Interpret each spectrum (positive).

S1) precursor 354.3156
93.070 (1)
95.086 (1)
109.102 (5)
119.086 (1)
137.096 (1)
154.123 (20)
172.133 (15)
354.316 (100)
Small ions: 154.123 C9H16NO+, 137.096 C9H13O+, 119.086 C9H11+, 109.102 C8H13+, 95.086 C7H11+. No confident formula. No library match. tR 641 s.

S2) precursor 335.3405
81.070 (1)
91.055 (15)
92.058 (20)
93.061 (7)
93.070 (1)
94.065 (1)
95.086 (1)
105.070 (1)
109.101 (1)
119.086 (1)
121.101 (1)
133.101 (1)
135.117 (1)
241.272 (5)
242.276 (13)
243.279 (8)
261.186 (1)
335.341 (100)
Small ions: 133.101 C10H13+, 109.101 C8H13+, 95.086 C7H11+, 91.055 C7H7+, 81.070 C6H9+. No confident formula. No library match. tR 641 s.

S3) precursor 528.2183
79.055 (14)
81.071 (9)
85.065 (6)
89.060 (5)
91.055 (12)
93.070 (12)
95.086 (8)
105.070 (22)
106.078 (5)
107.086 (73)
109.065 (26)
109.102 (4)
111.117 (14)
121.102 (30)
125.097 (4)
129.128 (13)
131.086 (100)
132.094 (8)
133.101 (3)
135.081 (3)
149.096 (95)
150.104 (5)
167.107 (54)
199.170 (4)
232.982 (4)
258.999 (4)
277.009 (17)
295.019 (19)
Small ions: 149.096 C10H13O+, 131.086 C10H11+, 129.128 C8H17O+, 121.102 C9H13+, 111.117 C8H15+, 109.065 C7H9O+, 107.086 C8H11+, 105.070 C8H9+, 95.086 C7H11+, 93.070 C7H9+, 91.055 C7H7+, 85.065 C5H9O+, 81.071 C6H9+, 79.055 C6H7+. No confident formula. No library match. tR 676 s.

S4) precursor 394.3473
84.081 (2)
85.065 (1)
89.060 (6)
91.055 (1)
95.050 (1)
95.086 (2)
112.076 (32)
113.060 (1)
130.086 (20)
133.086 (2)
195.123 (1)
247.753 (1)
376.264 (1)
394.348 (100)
Small ions: 133.086 C6H13O3+, 130.086 C6H12NO2+, 112.076 C6H10NO+, 95.086 C7H11+, 89.060 C4H9O2+, 84.081 C5H10N+. No confident formula. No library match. tR 688 s.

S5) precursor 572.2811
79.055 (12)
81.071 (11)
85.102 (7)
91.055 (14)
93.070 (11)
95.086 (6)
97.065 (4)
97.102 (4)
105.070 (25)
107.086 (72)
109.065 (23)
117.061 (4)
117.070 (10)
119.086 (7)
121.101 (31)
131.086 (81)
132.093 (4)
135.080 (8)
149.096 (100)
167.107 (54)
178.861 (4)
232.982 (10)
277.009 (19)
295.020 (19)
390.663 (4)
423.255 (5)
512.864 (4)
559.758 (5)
Small ions: 149.096 C10H13O+, 135.080 C9H11O+, 131.086 C10H11+, 121.101 C9H13+, 119.086 C9H11+, 109.065 C7H9O+, 107.086 C8H11+, 105.070 C8H9+, 95.086 C7H11+, 93.070 C7H9+, 91.055 C7H7+, 81.071 C6H9+, 79.055 C6H7+. Formula candidates: C26H42N3O11+, score 0.16. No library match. tR 712 s.

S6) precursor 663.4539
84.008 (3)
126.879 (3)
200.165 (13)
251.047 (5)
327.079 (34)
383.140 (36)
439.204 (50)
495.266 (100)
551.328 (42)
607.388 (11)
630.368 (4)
Tentatively Tris(2,4-di-tert-butylphenyl)phosphate, CC(C)(C)c1ccc(OP(=O)(Oc2ccc(C(C)(C)C)cc2C(C)(C)C)Oc2ccc(C(C)(C)C)cc2C(C)(C)C)c(C(C)(C)C)c1 (C42H63O4P, [M+H]+). Estimated probability 0.67. tR 768 s.
Peaks: 251.047: C12H12O4P+ | 327.079: C18H16O4P+ | 383.140: C22H24O4P+ | 439.204: C26H32O4P+ | 495.266: C30H40O4P+ | 551.328: C34H48O4P+
Structure candidates for C42H63O4P [M+H]+, most likely first: Tris(2,4-di-tert-butylphenyl)phosphate, CC(C)(C)c1ccc(OP(=O)(Oc2ccc(C(C)(C)C)cc2C(C)(C)C)Oc2ccc(C(C)(C)C)cc2C(C)(C)C)c(C(C)(C)C)c1 (67%) | tris(3,5-ditert-butylphenyl) phosphate, CC(C)(C)c1cc(OP(=O)(Oc2cc(C(C)(C)C)cc(C(C)(C)C)c2)Oc2cc(C(C)(C)C)cc(C(C)(C)C)c2)cc(C(C)(C)C)c1 (4%) | something else (29%)

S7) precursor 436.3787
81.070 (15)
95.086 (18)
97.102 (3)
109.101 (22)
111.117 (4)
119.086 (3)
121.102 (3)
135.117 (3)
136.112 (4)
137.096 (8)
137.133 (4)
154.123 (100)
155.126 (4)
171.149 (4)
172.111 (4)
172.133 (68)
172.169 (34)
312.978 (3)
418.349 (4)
C27H50NO3+; most likely C27H49NO3 as [M+H]+. No structure assigned. Estimated probability 0.89. tR 768 s.
Peaks: 81.070: C6H9+ | 95.086: C7H11+ | 109.101: C8H13+ | 111.117: C8H15+ | 136.112: C9H14N+ | 137.096: C9H13O+ | 154.123: C9H16NO+ | 172.133: C9H18NO2+ | 172.169: C10H22NO+

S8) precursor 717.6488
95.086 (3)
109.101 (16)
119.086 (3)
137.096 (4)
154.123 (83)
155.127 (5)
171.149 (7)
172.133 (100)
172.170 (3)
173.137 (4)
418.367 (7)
Small ions: 172.133 C9H18NO2+, 171.149 C9H19N2O+, 154.123 C9H16NO+, 109.101 C8H13+. Formula candidates: C45H85N2O4+, score 0.18. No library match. tR 769 s.

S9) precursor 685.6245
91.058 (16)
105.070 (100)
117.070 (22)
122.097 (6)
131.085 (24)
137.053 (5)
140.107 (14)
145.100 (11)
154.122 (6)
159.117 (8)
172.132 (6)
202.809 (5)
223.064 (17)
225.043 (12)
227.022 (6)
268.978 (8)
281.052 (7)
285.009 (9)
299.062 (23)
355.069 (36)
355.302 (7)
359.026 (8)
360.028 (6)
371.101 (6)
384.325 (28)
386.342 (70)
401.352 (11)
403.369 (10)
C44H81N2O3+; most likely C44H80N2O3 as [M+H]+. No structure assigned. Estimated probability 0.77. tR 774 s.
Peaks: 105.070: C8H9+ | 117.070: C9H9+ | 122.097: C8H12N+ | 131.085: C10H11+ | 140.107: C8H14NO+ | 154.122: C9H16NO+ | 159.117: C12H15+ | 386.342: C26H44NO+ | 403.369: C26H47N2O+
Structure candidates for C44H80N2O3 [M+H]+, most likely first: CCCCCCCCCCCCCCCCCC(=O)NCc1cccc(CNC(=O)CCCCCCCCCCC(O)CCCCCC)c1 (30%) | something else (70%)

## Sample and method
Source given for the study: environmental samples
Mass spectrometer: Q Exactive
Preparation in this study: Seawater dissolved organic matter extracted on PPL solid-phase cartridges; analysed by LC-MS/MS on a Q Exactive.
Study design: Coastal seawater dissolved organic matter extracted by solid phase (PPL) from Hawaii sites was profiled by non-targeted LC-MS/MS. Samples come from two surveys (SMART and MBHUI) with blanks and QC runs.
Extract: PPL solid phase extraction
Material: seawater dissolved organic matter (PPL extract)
Setting: coastal survey (MBHUI)
Dataset: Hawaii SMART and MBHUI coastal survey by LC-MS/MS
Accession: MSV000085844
